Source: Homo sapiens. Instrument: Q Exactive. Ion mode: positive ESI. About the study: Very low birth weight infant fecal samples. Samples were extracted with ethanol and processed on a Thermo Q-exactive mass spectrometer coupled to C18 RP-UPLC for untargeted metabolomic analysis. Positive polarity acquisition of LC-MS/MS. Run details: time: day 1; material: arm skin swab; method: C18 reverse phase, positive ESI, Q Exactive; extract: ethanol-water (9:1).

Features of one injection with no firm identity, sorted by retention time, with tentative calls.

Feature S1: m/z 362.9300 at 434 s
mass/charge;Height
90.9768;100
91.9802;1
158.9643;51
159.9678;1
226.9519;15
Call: Probably not a sample metabolite as such: salt cluster ion, C2H9O10SNa6+. Estimated probability 0.97.

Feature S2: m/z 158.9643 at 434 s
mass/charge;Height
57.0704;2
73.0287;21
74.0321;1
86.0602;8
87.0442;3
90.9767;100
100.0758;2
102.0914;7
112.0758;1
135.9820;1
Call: Probably not a sample metabolite as such: salt cluster ion, C2H2O4Na3+. A better scan would help confirm this. Estimated probability 0.95.

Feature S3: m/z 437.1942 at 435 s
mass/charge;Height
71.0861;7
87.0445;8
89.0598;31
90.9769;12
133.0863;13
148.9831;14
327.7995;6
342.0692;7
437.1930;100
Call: Fragments with one fitting formula: 89.0598 C4H9O2+, 87.0445 C4H7O2+, 71.0861 C5H11+. Possible markers: 89.0598 (polyethylene glycol unit).

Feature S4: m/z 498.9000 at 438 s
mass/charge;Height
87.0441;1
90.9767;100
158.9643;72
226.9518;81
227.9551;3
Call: Probably not a sample metabolite as such: salt cluster ion, C7H3O10F6Na6+. Estimated probability 0.96.

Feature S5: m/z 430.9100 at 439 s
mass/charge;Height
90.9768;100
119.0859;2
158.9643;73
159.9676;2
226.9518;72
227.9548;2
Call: Reads as inorganic or metal-containing ion. Estimated probability 0.80.

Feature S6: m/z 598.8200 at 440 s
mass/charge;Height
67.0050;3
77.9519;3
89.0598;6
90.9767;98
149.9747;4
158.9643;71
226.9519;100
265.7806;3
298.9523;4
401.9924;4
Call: Reads as inorganic or metal-containing ion. Estimated probability 0.80.

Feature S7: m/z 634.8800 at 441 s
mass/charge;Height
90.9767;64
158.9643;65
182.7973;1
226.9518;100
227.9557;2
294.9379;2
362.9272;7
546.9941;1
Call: Reads as inorganic or metal-containing ion. Estimated probability 0.80.

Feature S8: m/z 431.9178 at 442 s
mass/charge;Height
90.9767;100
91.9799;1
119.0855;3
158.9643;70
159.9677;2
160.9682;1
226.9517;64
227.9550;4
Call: Reads as inorganic or metal-containing ion. Estimated probability 0.80.

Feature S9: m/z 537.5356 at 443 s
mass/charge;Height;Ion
254.2473;1;
281.2948;29;C18H37N2+
282.2783;100;C18H36NO+
283.2820;18;
299.3052;21;C18H39N2O+
300.3079;4;
310.3094;1;
537.5339;3;precursor
Call: Tentatively N-[2-(hexadecanoylamino)ethyl]hexadecanamide, CCCCCCCCCCCCCCCC(=O)NCCNC(=O)CCCCCCCCCCCCCCC or a related isomer (C34H68N2O2, [M+H]+). Class: Fatty Acyls. Estimated probability 0.68.
Ranked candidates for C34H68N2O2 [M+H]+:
N-[2-(hexadecanoylamino)ethyl]hexadecanamide, CCCCCCCCCCCCCCCC(=O)NCCNC(=O)CCCCCCCCCCCCCCC: 68%
something else: 32%

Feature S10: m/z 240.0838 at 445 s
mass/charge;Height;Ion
62.9823;1;
73.0287;5;C3H5O2+
86.0600;4;C4H8NO+
87.0442;74;C4H7O2+
88.0477;3;
89.0599;3;
90.9769;1;
97.1015;1;
158.0815;28;C7H12NO3+ loss of C2H3NaO2
159.0844;3;
172.0970;100;C8H14NO3+ loss of CHNaO2
173.1004;9;
180.0632;1;
240.0845;9;precursor
Call: Ion formula probably C9H15NNaO5+. This ion alone may not settle the call. Estimated probability 0.83.

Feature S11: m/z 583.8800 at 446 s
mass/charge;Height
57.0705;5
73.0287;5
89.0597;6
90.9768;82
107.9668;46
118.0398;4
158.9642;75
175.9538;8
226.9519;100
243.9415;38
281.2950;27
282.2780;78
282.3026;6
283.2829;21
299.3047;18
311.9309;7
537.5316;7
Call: Reads as inorganic or metal-containing ion. A better scan would help confirm this. Estimated probability 0.78.

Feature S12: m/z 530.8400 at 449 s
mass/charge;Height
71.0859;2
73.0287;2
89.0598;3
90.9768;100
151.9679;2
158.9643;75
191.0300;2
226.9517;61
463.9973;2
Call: Probably not a sample metabolite as such: salt cluster ion, C5H9O12Cl2Na7K+. Estimated probability 0.85.

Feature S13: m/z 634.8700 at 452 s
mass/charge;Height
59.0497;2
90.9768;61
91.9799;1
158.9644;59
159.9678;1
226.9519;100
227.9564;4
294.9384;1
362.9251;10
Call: Reads as inorganic or metal-containing ion. Estimated probability 0.80.

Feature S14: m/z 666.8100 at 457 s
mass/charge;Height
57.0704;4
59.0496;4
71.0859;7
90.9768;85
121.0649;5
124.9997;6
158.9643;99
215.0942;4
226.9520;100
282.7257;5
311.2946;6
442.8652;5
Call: Reads as inorganic or metal-containing ion. Estimated probability 0.80.

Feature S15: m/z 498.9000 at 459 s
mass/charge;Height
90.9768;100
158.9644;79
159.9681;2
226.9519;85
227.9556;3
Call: Probably not a sample metabolite as such: salt cluster ion, C7H3O10F6Na6+. Estimated probability 0.96.

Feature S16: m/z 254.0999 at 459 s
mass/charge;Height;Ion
86.0602;3;
87.0442;54;C4H7O2+
88.0475;2;
101.0598;3;
172.0971;100;C8H14NO3+ loss of C2H3NaO2
173.1006;9;
184.8892;1;
186.1128;5;C9H16NO3+ loss of CHNaO2
194.0790;6;C8H13NNaO3+ loss of C2H4O2
254.0999;12;precursor
Call: Tentatively 2-[acetyl(2-acetyloxyethyl)amino]ethyl acetate, CC(=O)OCCN(CCOC(C)=O)C(C)=O (C10H17NO5, [M+Na]+). Class: Carboxylic acids and derivatives. Estimated probability 0.65.
Ranked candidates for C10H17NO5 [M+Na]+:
2-[acetyl(2-acetyloxyethyl)amino]ethyl acetate, CC(=O)OCCN(CCOC(C)=O)C(C)=O: 65%
something else: 35%

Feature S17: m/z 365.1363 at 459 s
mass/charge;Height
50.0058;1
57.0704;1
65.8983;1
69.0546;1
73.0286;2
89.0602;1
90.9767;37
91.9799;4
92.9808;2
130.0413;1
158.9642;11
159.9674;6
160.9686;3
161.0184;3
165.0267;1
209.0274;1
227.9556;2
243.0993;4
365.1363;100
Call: Ion formula probably C20H22NaO5+. This ion alone may not settle the call.

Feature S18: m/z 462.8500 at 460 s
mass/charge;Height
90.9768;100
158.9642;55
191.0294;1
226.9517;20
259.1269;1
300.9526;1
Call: Probably not a sample metabolite as such: salt cluster ion, C4H8O10Cl2Na6K+. Estimated probability 0.87.

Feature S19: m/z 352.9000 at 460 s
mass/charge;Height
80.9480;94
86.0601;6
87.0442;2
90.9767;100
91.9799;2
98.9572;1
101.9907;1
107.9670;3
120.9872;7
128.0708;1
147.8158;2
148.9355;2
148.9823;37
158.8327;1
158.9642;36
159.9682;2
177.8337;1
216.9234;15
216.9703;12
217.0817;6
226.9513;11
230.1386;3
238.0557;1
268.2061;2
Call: Reads as inorganic or metal-containing ion. Estimated probability 0.80.
